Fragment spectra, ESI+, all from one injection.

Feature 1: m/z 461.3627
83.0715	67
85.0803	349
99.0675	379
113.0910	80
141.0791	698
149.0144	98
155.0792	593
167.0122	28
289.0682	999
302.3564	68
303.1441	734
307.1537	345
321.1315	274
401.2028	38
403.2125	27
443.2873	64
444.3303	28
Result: The ion is C29H49O4+. This scan alone may not settle the call. Much of the strong signal is not assigned to this ion. It comes off at 1296 s.

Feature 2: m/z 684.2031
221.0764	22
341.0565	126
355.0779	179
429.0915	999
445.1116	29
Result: Likely siloxane background ion. This scan alone may not settle the call. (p = 0.93). It comes off at 1297 s.

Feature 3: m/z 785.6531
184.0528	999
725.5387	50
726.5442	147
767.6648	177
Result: Probably SM 40:2;O2, C45H89N2O6P, as [M+H]+. (p = 0.90). It comes off at 1313 s.

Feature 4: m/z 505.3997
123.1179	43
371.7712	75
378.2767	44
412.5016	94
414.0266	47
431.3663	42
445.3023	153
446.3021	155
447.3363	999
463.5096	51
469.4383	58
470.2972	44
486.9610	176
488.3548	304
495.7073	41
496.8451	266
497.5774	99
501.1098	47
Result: Ion formula probably C30H53N2O4+. This scan alone may not settle the call. It comes off at 1317 s.

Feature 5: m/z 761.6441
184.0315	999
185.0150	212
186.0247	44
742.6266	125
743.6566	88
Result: Ion formula probably C43H88N2O6P+. The selected precursor is its M+2 isotope peak. (p = 0.60). It comes off at 1320 s.

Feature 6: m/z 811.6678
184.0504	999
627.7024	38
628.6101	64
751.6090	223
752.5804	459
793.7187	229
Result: Probably SM 42:3;O2, C47H91N2O6P, as [M+H]+. This scan alone may not settle the call. (p = 0.74). It comes off at 1321 s.

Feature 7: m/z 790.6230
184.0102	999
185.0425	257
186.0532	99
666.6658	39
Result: Ion formula probably C44H87NO8P+. The selected precursor is its M+2 isotope peak. It comes off at 1322 s.

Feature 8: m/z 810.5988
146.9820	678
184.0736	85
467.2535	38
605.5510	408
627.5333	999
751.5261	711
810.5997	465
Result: Ion formula probably C44H86NNaO8P+. This scan alone may not settle the call. (p = 0.82). It comes off at 1322 s.

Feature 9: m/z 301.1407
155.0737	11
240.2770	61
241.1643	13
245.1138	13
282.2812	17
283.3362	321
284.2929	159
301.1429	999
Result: The ion is C16H22NaO4+. This ion alone may not settle the call. It comes off at 1331 s.

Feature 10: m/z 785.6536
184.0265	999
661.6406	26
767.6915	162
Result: Ion formula probably C45H90N2O6P+. It comes off at 1336 s.

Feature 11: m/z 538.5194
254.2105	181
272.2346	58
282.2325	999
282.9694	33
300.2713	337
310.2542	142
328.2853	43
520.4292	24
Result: Ion formula probably C34H68NO3+. It comes off at 1339 s.

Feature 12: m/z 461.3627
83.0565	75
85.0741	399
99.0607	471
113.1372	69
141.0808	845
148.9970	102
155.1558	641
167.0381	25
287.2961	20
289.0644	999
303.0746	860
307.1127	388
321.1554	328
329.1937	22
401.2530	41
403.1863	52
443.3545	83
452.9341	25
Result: The ion is C29H49O4+. This scan alone may not settle the call. Much of the strong signal is not assigned to this ion. It comes off at 1340 s.

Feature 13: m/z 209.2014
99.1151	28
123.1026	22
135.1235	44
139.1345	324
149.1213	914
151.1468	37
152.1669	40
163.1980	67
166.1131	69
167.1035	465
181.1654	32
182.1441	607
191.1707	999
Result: The ion is C13H25N2+. This scan alone may not settle the call. Much of the strong signal is not assigned to this ion. It comes off at 1342 s.

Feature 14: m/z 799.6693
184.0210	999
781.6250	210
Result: Ion formula probably C46H92N2O6P+. This scan alone may not settle the call. Much of the strong signal is not assigned to this ion. It comes off at 1350 s.

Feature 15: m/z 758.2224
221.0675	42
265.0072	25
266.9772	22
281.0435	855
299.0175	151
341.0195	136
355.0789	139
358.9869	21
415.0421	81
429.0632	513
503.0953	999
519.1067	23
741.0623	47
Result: Likely siloxane background ion. This scan alone may not settle the call. (p = 0.93). It comes off at 1360 s.

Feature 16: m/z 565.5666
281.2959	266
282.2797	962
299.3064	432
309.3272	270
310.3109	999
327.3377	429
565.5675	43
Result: [M+H]+ of C36H72N2O2; probably N-[2-(hexadecanoylamino)ethyl]octadecanamide, CCCCCCCCCCCCCCCCCC(=O)NCCNC(=O)CCCCCCCCCCCCCCC or a near isomer. Class: Fatty Acyls. (p = 0.73). It comes off at 1363 s.
Chance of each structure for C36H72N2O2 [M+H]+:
  N-[2-(hexadecanoylamino)ethyl]octadecanamide, CCCCCCCCCCCCCCCCCC(=O)NCCNC(=O)CCCCCCCCCCCCCCC: 0.73
  none of these: 0.27

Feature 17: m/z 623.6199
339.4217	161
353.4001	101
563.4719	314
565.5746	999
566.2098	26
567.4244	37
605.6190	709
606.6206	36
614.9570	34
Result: Likely inorganic or metal-containing ion. This scan alone may not settle the call. (p = 0.78). It comes off at 1364 s.

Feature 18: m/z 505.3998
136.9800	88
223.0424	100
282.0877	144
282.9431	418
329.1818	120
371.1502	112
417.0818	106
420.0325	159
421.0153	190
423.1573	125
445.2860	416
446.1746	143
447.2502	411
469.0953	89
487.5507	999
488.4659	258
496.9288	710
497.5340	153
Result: Ion formula probably C30H53N2O4+. This scan alone may not settle the call. Much of the strong signal is not assigned to this ion. It comes off at 1367 s.

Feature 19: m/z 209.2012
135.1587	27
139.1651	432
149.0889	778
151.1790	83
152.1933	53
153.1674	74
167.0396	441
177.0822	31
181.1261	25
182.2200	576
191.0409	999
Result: The ion is C13H25N2+. This scan alone may not settle the call. Much of the strong signal is not assigned to this ion. It comes off at 1373 s.

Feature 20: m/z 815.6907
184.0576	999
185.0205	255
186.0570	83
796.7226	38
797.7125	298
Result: Ion formula probably C47H94N2O6P+. The selected precursor is its M+2 isotope peak. It comes off at 1383 s.

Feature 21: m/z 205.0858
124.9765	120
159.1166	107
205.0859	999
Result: Ion formula probably C12H13O3+. This scan alone may not settle the call. It comes off at 1391 s.

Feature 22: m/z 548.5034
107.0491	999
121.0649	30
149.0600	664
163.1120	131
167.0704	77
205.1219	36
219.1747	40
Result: [M+NH4]+ of C35H62O3; probably Irganox 1076, CCCCCCCCCCCCCCCCCCOC(=O)CCc1cc(C(C)(C)C)c(O)c(C(C)(C)C)c1 or a near isomer. Class: Fatty Acyls. (p = 0.82). It comes off at 1394 s.
Chance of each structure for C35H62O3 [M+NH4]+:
  Irganox 1076, CCCCCCCCCCCCCCCCCCOC(=O)CCc1cc(C(C)(C)C)c(O)c(C(C)(C)C)c1: 0.82
  none of these: 0.18

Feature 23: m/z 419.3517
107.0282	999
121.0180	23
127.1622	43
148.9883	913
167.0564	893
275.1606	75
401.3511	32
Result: Likely siloxane background ion. (p = 0.95). It comes off at 1396 s.

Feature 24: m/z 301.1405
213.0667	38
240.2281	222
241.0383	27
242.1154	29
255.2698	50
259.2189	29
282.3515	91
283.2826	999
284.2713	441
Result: The ion is C16H22NaO4+. This ion alone may not settle the call. It comes off at 1399 s.

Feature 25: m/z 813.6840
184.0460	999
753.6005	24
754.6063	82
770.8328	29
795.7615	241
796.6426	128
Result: Ion formula probably C47H94N2O6P+. This scan alone may not settle the call. Much of the strong signal is not assigned to this ion. It comes off at 1406 s.

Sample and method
Acquired on: LTQ Velos ETD
Sample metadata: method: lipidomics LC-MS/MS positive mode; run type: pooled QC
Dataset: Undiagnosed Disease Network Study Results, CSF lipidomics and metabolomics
